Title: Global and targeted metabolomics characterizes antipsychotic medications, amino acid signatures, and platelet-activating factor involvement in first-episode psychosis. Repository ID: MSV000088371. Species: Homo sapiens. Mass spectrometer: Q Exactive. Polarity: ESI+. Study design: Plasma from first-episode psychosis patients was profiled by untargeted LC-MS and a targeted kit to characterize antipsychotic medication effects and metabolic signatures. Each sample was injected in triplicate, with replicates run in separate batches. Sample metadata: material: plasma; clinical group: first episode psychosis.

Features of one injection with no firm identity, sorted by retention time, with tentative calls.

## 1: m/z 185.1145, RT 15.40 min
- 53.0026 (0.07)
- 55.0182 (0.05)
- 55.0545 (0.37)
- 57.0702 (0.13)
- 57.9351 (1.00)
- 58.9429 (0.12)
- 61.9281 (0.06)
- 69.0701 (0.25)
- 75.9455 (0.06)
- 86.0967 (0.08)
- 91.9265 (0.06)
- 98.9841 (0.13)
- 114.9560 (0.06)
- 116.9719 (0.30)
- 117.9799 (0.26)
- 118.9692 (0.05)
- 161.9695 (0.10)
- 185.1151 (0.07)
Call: By mass alone: 57.0702 C4H9+. Formula: undetermined. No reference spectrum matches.

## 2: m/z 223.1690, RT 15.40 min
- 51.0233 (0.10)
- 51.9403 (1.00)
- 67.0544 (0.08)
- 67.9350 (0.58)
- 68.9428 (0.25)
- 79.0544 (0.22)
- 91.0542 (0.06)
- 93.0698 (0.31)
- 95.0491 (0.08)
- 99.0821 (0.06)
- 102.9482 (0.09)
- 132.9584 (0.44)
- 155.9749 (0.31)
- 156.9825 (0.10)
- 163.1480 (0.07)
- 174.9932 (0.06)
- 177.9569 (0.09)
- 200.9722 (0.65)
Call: Ion C14H23O2+, likely [M+H]+ of C14H22O2; structure open. Much of the strong signal is not assigned to this ion.

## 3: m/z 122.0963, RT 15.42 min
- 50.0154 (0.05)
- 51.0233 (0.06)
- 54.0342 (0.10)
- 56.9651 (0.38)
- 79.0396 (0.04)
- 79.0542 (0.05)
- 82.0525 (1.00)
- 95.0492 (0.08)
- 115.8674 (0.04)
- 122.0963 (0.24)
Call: Losses from the precursor: C5H8 to 54.0342. Ion C8H12N+, likely [M+H]+ of C8H11N; structure open. Much of the strong signal is not assigned to this ion.

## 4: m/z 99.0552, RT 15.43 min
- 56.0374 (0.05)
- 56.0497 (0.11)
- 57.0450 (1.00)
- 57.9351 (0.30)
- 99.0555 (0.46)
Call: Losses from the precursor: C2H2O to 57.0450, HNCO to 56.0497. Fragment formulas: 57.0450 C2H5N2+, 56.0497 C3H6N+. Tentative composition C4H7N2O+. Estimated probability 0.76.

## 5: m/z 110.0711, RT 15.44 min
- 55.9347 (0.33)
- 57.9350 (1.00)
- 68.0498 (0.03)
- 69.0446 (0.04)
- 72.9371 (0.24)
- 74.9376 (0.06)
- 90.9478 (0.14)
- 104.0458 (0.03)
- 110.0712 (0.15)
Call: Likely inorganic or metal-containing ion. Estimated probability 0.80.

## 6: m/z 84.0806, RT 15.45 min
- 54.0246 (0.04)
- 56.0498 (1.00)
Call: Losses from the precursor: C2H4 to 56.0498. Ion C5H10N+, likely [M+H]+ of C5H9N; structure open. This scan alone may not settle the call. Estimated probability 0.86.
Candidates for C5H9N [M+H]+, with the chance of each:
  2-Methylbutyronitrile, CCC(C)C#N: 0.11
  1-methyl-1-azaspiro[2.2]pentane, CN1CC12CC2: 0.04
  2,4-dimethyl-1,2-dihydroazete, CC1=CC(C)N1: 0.04
  something else: 0.81

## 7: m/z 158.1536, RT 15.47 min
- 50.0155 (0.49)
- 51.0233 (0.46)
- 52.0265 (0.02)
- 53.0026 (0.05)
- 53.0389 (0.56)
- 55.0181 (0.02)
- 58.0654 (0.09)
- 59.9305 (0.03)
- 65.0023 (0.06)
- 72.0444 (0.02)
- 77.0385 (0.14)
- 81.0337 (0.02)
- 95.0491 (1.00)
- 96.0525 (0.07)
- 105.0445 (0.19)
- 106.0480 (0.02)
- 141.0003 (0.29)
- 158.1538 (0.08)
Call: Tentative composition C9H20NO+. The call may need more than this one scan.

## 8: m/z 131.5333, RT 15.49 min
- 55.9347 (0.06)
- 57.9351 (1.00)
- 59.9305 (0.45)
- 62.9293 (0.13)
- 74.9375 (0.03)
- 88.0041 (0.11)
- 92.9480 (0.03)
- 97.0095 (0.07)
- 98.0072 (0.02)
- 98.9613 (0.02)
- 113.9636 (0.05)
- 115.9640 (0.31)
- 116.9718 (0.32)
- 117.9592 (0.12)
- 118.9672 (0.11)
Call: Likely inorganic or metal-containing ion. Estimated probability 0.80.

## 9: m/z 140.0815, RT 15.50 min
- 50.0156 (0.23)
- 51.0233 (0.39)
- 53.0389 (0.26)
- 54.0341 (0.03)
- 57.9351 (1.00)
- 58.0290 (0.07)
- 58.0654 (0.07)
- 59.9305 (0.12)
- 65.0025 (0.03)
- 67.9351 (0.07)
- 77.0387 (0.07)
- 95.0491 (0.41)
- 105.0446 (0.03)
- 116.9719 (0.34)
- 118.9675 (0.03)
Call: Ion formula C6H10N3O+; adduct and structure open. Much of the strong signal is not assigned to this ion.
